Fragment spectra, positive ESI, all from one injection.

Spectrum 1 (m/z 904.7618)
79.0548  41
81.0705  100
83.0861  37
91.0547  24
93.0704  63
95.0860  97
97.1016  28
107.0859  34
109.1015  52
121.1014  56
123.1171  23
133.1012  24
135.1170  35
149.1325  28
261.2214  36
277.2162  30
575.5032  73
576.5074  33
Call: Tentative composition C53H103NNaO8+. Another ion of the same compound would help confirm this. tR 383 s.

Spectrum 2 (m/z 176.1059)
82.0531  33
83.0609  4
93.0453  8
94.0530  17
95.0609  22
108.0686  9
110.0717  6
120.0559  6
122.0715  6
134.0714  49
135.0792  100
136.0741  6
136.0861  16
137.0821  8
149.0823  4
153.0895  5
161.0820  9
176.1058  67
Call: Fragments with one fitting formula: 134.0714 C7H8N3+, 122.0715 C6H8N3+, 120.0559 C6H6N3+, 110.0717 C5H8N3+. tR 386 s.

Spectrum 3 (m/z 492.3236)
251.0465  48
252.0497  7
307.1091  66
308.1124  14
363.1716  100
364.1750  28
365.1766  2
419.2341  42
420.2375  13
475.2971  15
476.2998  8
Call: Neutral losses: NH3 to 475.2971. [M+NH4]+ of C28H43O4P; best candidate, uncertain: bis(2,4-ditert-butylphenyl) hydrogen phosphate, CC(C)(C)c1ccc(OP(=O)(O)Oc2ccc(C(C)(C)C)cc2C(C)(C)C)c(C(C)(C)C)c1. tR 386 s.
Candidates for C28H43O4P [M+NH4]+, with the chance of each: bis(2,4-ditert-butylphenyl) hydrogen phosphate, CC(C)(C)c1ccc(OP(=O)(O)Oc2ccc(C(C)(C)C)cc2C(C)(C)C)c(C(C)(C)C)c1, p=64%; bis(2,6-ditert-butylphenyl) hydrogen phosphate, CC(C)(C)c1cccc(C(C)(C)C)c1OP(=O)(O)Oc1c(C(C)(C)C)cccc1C(C)(C)C, p=4%; bis(3,5-ditert-butylphenyl) hydrogen phosphate, CC(C)(C)c1cc(OP(=O)(O)Oc2cc(C(C)(C)C)cc(C(C)(C)C)c2)cc(C(C)(C)C)c1, p=3%; none of these, p=29%

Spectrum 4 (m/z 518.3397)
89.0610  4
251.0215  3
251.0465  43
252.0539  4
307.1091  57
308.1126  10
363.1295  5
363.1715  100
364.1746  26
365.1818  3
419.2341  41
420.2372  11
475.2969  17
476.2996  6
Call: Tentative composition C30H49NO4P+. tR 386 s.

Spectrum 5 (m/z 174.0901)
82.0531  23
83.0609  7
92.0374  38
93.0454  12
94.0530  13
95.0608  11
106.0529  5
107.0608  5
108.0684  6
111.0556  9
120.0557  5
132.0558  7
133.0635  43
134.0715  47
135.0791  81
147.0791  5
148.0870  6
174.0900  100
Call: Fragments with one fitting formula: 134.0715 C7H8N3+, 132.0558 C7H6N3+, 120.0557 C6H6N3+, 107.0608 C6H7N2+. tR 387 s.

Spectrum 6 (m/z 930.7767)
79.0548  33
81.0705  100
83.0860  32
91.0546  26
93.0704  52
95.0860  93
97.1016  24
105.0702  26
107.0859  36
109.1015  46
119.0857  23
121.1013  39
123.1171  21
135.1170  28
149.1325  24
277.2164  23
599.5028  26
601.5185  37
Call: Tentative composition C57H104NO8+. tR 388 s.

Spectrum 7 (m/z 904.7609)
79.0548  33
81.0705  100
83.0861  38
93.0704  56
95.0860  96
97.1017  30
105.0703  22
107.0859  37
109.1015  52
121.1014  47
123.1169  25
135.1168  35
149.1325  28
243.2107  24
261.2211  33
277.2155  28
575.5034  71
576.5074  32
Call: Tentative composition C53H103NNaO8+. Another ion of the same compound would help confirm this. tR 389 s.

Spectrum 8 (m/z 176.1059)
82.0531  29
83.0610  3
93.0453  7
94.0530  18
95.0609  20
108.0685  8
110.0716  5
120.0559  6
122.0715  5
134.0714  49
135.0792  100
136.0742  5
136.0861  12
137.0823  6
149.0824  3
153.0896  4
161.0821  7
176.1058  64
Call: Fragments with one fitting formula: 137.0823 C6H9N4+, 134.0714 C7H8N3+, 120.0559 C6H6N3+. tR 393 s.

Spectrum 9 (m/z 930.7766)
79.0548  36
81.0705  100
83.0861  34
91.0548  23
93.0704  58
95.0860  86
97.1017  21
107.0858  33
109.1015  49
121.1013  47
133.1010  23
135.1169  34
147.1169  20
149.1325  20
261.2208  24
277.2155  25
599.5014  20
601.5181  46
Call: Tentative composition C57H104NO8+. tR 393 s.

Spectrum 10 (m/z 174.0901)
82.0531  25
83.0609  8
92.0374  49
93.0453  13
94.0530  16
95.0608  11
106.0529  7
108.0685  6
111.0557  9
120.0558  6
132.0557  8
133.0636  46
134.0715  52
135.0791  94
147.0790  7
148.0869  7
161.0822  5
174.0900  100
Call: Fragments with one fitting formula: 161.0822 C8H9N4+, 134.0715 C7H8N3+, 132.0557 C7H6N3+, 120.0558 C6H6N3+. tR 395 s.

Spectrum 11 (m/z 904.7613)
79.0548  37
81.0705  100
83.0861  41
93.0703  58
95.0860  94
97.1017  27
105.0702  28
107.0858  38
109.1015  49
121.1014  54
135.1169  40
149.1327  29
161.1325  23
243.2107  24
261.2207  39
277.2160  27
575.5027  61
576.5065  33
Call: Fragments with one fitting formula: 135.1169 C10H15+, 109.1015 C8H13+, 107.0858 C8H11+, 95.0860 C7H11+, 93.0703 C7H9+, 83.0861 C6H11+, 81.0705 C6H9+, 79.0548 C6H7+. tR 395 s.

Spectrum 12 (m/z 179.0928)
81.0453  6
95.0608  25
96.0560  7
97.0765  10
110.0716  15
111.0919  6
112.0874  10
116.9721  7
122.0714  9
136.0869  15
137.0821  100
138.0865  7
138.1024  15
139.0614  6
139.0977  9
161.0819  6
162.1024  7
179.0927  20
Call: Neutral losses: C2H2O to 137.0821, HNCO to 136.0869. Likely formula C8H10N4O ([M+H]+, ion C8H11N4O+). tR 396 s.

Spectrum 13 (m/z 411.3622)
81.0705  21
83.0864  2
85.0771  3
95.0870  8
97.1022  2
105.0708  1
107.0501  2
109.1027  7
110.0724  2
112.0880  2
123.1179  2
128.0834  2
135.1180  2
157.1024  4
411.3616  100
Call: Tentative composition C29H47O+. tR 397 s.
Candidates for C29H46O [M+H]+, with the chance of each: Stigmasta-3,5-dien-7-one, CCC(CCC(C)C1CCC2C3C(=O)C=C4C=CCCC4(C)C3CCC12C)C(C)C, p=32%; CCC(CCC(C)C1CCC2C3=CC=C4CC(O)C=CC4(C)C3CCC21C)C(C)C, p=7%; none of these, p=61%

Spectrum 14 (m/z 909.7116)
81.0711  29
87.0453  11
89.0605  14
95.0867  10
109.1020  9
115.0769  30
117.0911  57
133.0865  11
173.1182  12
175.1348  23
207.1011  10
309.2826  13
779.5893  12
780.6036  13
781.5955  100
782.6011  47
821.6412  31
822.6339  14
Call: Fragments with one fitting formula: 173.1182 C9H17O3+, 133.0865 C6H13O3+, 117.0911 C6H13O2+, 109.1020 C8H13+, 89.0605 C4H9O2+. tR 398 s.

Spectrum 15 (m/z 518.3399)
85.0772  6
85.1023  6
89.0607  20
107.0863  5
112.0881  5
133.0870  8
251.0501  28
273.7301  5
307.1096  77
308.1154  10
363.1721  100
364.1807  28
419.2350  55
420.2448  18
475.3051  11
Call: Tentative composition C30H49NO4P+. tR 398 s.
Candidates for C30H45O4P [M+NH4]+, with the chance of each: C=COP(=O)(Oc1ccc(C(C)(C)C)cc1C(C)(C)C)Oc1ccc(C(C)(C)C)cc1C(C)(C)C (in silico), p=18%; none of these, p=82%

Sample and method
Listed for the study as a whole: Homo sapiens, environmental samples
Instrument: Orbitrap (Q-Exactive)
Preparation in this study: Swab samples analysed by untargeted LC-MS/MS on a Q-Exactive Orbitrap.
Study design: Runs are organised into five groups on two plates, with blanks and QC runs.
Sample metadata: material: swab
MassIVE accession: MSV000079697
